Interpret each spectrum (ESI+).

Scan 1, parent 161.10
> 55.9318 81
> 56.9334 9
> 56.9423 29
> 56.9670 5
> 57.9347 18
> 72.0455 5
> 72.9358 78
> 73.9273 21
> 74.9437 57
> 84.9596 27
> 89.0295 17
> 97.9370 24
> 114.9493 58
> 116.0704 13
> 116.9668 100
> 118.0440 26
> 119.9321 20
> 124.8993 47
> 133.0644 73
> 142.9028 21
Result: Reads as inorganic or metal-containing ion. This scan alone may not settle the call. Eluted at 113 s.

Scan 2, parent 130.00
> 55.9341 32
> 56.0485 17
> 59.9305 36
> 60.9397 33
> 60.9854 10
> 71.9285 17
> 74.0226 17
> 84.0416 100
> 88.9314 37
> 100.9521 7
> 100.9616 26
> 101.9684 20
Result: Reads as inorganic or metal-containing ion. Eluted at 113 s.

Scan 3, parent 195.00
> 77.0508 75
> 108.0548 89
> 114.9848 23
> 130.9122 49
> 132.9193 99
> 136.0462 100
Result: Reads as inorganic or metal-containing ion. This scan alone may not settle the call. Eluted at 111 s.

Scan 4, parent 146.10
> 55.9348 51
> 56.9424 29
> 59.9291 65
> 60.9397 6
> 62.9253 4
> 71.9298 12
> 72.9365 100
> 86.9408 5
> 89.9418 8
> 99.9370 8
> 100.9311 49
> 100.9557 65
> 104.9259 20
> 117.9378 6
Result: Reads as inorganic or metal-containing ion. Eluted at 113 s.

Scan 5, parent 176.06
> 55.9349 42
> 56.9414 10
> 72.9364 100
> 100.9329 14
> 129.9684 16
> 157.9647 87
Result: Reads as inorganic or metal-containing ion. Eluted at 112 s.

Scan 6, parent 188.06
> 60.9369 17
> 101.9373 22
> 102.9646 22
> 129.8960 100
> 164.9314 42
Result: Reads as inorganic or metal-containing ion. This scan alone may not settle the call. Eluted at 112 s.

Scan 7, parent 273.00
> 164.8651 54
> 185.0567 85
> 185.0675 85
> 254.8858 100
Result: Reads as inorganic or metal-containing ion. This scan alone may not settle the call. Eluted at 111 s.

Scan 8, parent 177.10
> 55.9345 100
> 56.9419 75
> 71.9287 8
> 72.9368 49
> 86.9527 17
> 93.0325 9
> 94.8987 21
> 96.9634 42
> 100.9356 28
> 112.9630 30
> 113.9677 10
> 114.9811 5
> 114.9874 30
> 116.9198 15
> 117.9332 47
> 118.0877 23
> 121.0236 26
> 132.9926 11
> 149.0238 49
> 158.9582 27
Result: Reads as inorganic or metal-containing ion. Eluted at 113 s.

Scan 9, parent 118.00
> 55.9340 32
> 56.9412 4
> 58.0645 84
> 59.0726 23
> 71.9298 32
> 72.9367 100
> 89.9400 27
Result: Reads as inorganic or metal-containing ion. Eluted at 113 s.

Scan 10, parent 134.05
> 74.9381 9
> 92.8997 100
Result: Reads as inorganic or metal-containing ion. This scan alone may not settle the call. Eluted at 112 s.

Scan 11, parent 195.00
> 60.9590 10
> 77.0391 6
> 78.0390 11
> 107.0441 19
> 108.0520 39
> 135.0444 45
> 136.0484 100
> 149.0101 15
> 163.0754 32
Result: Reads as inorganic or metal-containing ion. This scan alone may not settle the call. Eluted at 113 s.

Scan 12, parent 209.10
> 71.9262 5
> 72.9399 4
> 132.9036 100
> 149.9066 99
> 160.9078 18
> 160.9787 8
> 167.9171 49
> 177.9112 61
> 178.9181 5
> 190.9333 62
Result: Reads as inorganic or metal-containing ion. Eluted at 114 s.

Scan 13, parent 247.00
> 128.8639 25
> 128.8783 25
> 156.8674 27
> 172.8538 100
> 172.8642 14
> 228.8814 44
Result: Reads as inorganic or metal-containing ion. This scan alone may not settle the call. Eluted at 111 s.

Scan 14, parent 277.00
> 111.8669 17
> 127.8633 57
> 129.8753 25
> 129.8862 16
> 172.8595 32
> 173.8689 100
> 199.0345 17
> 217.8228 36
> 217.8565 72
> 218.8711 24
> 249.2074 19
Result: Reads as inorganic or metal-containing ion. Eluted at 113 s.

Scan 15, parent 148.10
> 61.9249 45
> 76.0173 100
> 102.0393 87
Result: Reads as inorganic or metal-containing ion. This scan alone may not settle the call. The spectrum may be mixed. Eluted at 112 s.

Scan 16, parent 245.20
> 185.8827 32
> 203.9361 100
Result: Reads as inorganic or metal-containing ion. This scan alone may not settle the call. Eluted at 111 s.

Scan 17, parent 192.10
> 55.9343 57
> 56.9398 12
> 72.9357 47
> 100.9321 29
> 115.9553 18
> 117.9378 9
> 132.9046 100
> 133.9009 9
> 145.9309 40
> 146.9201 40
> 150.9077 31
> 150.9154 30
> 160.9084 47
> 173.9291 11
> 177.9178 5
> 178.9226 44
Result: Reads as inorganic or metal-containing ion. Eluted at 112 s.

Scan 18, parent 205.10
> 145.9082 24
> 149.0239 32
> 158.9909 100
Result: Reads as inorganic or metal-containing ion. This scan alone may not settle the call. Eluted at 113 s.

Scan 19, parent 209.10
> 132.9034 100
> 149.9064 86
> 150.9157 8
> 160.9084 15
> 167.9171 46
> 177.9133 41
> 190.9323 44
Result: Reads as inorganic or metal-containing ion. Eluted at 111 s.

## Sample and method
Mass spectrometer: ABI Sciex 5600 TripleTOF
Run type: standard
Sample: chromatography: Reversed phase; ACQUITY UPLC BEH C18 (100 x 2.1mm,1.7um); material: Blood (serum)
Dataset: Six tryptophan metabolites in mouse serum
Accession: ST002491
